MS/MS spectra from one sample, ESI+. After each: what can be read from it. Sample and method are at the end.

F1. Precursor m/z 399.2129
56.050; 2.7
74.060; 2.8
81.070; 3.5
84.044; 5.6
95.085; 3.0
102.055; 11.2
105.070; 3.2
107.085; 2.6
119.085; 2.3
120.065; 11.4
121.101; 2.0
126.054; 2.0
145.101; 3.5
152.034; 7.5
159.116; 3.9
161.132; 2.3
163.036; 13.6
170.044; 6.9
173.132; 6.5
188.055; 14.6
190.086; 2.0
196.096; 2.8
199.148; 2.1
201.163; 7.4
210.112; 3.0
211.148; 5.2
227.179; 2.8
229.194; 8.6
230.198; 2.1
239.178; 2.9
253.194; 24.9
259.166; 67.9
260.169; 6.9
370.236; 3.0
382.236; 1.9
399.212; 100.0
Tentative composition C22H32NaO5+. Estimated probability 0.78. Observed at 6.3 min.
Peak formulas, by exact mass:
  81.070 C6H9+
  95.085 C7H11+
  105.070 C8H9+
  145.101 C11H13+
  159.116 C12H15+
  163.036 C7H8NaO3+
  173.132 C13H17+
  201.163 C15H21+ (C7H11NaO5 lost)
  211.148 C16H19+ (C6H13NaO5 lost)
  227.179 C17H23+ (C5H9NaO5 lost)
  229.194 C17H25+ (C5H7NaO5 lost)
  239.178 C18H23+ (C4H9NaO5 lost)
  253.194 C19H25+ (C3H7NaO5 lost)
  259.166 C15H24NaO2+ (C7H8O3 lost)
  399.212 precursor

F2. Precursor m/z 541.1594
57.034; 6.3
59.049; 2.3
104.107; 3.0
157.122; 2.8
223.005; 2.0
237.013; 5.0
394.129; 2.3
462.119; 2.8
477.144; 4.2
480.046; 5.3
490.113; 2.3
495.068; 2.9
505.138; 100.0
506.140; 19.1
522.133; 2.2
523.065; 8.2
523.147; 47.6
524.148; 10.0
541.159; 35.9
Tentative composition C30H25N2O8+. Estimated probability 0.69. Observed at 6.3 min.
Peak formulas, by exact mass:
  57.034 C3H5O+
  237.013 C9H5N2O6+
  477.144 C29H21N2O5+ (CH2O2 + H2O lost)
  505.138 C30H21N2O6+ (2 H2O lost)
  523.147 C30H23N2O7+ (H2O lost)
  541.159 precursor

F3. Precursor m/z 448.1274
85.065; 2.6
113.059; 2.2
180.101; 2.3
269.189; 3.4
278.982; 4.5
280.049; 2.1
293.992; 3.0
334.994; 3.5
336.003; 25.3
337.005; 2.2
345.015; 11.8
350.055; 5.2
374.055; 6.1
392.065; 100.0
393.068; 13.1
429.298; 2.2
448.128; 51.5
Likely metal adduct ion. Estimated probability 0.50. Observed at 6.3 min.

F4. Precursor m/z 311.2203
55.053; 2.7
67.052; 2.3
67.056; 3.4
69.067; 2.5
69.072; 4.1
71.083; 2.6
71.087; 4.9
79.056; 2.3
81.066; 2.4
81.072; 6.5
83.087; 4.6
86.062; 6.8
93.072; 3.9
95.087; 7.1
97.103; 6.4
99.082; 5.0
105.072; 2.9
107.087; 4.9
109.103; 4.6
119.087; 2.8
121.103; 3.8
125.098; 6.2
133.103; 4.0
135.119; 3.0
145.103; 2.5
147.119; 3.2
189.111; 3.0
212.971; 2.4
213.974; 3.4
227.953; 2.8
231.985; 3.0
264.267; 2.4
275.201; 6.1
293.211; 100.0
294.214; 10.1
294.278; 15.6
Ion C18H31O4+, likely [M+H]+ of C18H30O4; structure open. Estimated probability 0.86. Observed at 6.3 min.
Peak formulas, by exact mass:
  275.201 C18H27O2+ (2 H2O lost)
  293.211 C18H29O3+ (H2O lost)

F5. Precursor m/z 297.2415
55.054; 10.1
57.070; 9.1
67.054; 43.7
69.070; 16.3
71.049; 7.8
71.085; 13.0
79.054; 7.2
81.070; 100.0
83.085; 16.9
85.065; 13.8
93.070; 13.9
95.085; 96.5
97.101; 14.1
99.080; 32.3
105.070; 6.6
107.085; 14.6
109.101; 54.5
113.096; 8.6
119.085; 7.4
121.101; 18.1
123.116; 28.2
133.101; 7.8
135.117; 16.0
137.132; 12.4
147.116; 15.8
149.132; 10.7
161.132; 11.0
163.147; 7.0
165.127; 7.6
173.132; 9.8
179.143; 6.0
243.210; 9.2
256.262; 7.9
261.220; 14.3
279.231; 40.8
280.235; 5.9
A weak lead: FA 18:1;O2, C18H34O4, [M+H-H2O]+. Estimated probability 0.55. Observed at 6.3 min.
Peak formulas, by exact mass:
  55.054 C4H7+
  57.070 C4H9+
  67.054 C5H7+
  69.070 C5H9+
  71.049 C4H7O+
  71.085 C5H11+
  79.054 C6H7+
  81.070 C6H9+
  83.085 C6H11+
  85.065 C5H9O+
  93.070 C7H9+
  95.085 C7H11+
  97.101 C7H13+
  99.080 C6H11O+ (C12H22O2 lost)
  105.070 C8H9+ (C10H24O3 lost)
  107.085 C8H11+ (C10H22O3 lost)
  109.101 C8H13+ (C10H20O3 lost)
  113.096 C7H13O+ (C11H20O2 lost)
  119.085 C9H11+ (C9H22O3 lost)
  121.101 C9H13+ (C9H20O3 lost)
  123.116 C9H15+ (C9H18O3 lost)
  133.101 C10H13+ (C8H20O3 lost)
  135.117 C10H15+ (C8H18O3 lost)
  137.132 C10H17+ (C8H16O3 lost)
  147.116 C11H15+ (C7H18O3 lost)
  149.132 C11H17+ (C7H16O3 lost)
  161.132 C12H17+ (C6H16O3 lost)
  163.147 C12H19+ (C6H14O3 lost)
  165.127 C11H17O+ (C7H16O2 lost)
  179.143 C12H19O+ (C6H14O2 lost)
  243.210 C18H27+ (3 H2O lost)
  261.220 C18H29O+ (2 H2O lost)
  279.231 C18H31O2+ (H2O lost)

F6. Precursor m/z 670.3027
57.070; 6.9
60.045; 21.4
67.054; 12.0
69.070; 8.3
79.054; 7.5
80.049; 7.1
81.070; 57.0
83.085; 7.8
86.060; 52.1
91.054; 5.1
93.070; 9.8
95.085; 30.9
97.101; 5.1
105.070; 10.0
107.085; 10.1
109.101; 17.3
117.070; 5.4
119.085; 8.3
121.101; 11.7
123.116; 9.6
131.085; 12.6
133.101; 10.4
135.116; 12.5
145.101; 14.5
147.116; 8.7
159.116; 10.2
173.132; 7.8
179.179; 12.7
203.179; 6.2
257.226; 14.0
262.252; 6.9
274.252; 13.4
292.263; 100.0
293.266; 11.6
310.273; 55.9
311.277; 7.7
Small ions: 173.132 C13H17+, 159.116 C12H15+, 147.116 C11H15+, 145.101 C11H13+, 135.116 C10H15+, 133.101 C10H13+, 131.085 C10H11+, 123.116 C9H15+, 121.101 C9H13+, 119.085 C9H11+, 117.070 C9H9+, 109.101 C8H13+, 107.085 C8H11+, 105.070 C8H9+, 97.101 C7H13+, 95.085 C7H11+, 93.070 C7H9+, 91.054 C7H7+, 86.060 C4H8NO+, 83.085 C6H11+, 81.070 C6H9+, 80.049 C5H6N+, 79.054 C6H7+, 69.070 C5H9+, 67.054 C5H7+, 60.045 C2H6NO+, 57.070 C4H9+. Tentative formulas, best first: C25H53NO17P+ (96% of fragment height); C30H49NNaO14+ (96% of fragment height); C32H48NO14+ (96% of fragment height). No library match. Observed at 6.3 min.

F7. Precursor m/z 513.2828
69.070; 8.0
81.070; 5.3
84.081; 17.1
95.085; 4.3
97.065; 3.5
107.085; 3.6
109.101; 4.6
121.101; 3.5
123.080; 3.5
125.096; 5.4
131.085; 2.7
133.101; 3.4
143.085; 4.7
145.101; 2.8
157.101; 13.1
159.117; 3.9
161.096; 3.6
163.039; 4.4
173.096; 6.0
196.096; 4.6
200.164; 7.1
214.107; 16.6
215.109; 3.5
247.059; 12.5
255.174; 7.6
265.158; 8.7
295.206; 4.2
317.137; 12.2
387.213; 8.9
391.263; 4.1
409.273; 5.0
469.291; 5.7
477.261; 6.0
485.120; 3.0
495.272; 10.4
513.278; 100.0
Neutral losses: H2O to 495.272, 2 H2O to 477.261. Small ions: 159.117 C12H15+, 157.101 C12H13+, 145.101 C11H13+, 143.085 C11H11+, 133.101 C10H13+, 131.085 C10H11+, 125.096 C8H13O+, 123.080 C8H11O+, 121.101 C9H13+, 109.101 C8H13+, 107.085 C8H11+, 97.065 C6H9O+, 95.085 C7H11+, 84.081 C5H10N+, 81.070 C6H9+, 69.070 C5H9+. Often a marker: 84.081 (lysine or pipecolate immonium); isomers are possible. No confident formula. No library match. Observed at 6.3 min.

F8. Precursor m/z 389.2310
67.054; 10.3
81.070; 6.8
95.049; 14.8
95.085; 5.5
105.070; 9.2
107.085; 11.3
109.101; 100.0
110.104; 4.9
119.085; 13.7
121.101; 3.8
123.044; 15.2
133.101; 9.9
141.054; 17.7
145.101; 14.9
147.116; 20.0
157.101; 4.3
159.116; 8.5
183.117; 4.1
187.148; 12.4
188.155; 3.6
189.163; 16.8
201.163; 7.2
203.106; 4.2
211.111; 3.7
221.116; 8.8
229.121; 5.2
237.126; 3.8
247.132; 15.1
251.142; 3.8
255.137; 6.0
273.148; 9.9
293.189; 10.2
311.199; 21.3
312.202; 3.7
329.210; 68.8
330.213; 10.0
Ion C23H33O5+, likely [M+H]+ of C23H32O5; structure open. Estimated probability 0.89. Observed at 6.3 min.
Structure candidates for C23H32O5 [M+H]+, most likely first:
  Tricycloalternarene b, CC(=O)OCC(C)=CCCC(C)C1=CCC2(C)OC3=C(CC12)C(=O)C(O)CC3: 0.11
  CC(=O)OC(C)(C)C=CCC(C)C1=CCC2(C)OC3=C(CC12)C(=O)C(O)CC3 (in silico): 0.04
  CC(=O)OCC(C)=CCCC(C)C1=CCC2(C)OC3=C(CC12)C(=O)CCC3O (in silico): 0.04
  not listed: 0.81
Peak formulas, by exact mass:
  67.054 C5H7+
  81.070 C6H9+
  95.049 C6H7O+
  95.085 C7H11+
  105.070 C8H9+
  107.085 C8H11+
  109.101 C8H13+
  119.085 C9H11+
  123.044 C7H7O2+
  133.101 C10H13+
  141.054 C7H9O3+
  145.101 C11H13+
  147.116 C11H15+
  157.101 C12H13+
  159.116 C12H15+
  183.117 C14H15+
  187.148 C14H19+
  189.163 C14H21+
  201.163 C15H21+ (C8H12O5 lost)
  203.106 C13H15O2+ (C10H18O3 lost)
  221.116 C13H17O3+ (C10H16O2 lost)
  229.121 C15H17O2+ (C8H16O3 lost)
  247.132 C15H19O3+ (C8H14O2 lost)
  255.137 C17H19O2+ (C6H14O3 lost)
  273.148 C17H21O3+ (C6H12O2 lost)
  293.189 C21H25O+ (C2H8O4 lost)
  311.199 C21H27O2+ (C2H6O3 lost)
  329.210 C21H29O3+ (C2H4O2 lost)

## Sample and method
Species: Alternaria
MS platform: Q Exactive
Preparation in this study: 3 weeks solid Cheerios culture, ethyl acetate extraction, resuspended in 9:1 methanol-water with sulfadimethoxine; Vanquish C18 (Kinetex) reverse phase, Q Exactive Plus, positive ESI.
Extract: ethyl acetate
Material: fungal culture extract
Time: 3 weeks
Method: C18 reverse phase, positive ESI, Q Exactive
Dataset: Chemical and Genetic Fungal Diversity
